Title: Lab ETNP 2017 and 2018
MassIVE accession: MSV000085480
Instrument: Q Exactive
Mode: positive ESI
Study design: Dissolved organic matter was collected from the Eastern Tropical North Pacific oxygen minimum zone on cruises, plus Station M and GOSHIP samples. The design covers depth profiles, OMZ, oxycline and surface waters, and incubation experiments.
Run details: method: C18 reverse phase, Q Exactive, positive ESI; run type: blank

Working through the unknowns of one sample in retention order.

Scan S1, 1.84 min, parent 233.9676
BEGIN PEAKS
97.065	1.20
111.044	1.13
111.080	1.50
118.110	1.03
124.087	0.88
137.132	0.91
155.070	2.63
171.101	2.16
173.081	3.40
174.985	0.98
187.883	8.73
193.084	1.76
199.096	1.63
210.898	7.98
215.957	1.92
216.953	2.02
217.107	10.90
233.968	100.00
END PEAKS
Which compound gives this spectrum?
Precursor loses H2O to 215.957. No confident formula. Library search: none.

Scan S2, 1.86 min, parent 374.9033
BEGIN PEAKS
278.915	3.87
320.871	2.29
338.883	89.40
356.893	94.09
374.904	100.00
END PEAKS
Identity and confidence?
Reads as inorganic or metal-containing ion.

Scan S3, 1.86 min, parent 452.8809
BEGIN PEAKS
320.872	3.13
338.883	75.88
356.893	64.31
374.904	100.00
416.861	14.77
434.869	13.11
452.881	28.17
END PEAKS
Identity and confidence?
Reads as inorganic or metal-containing ion.
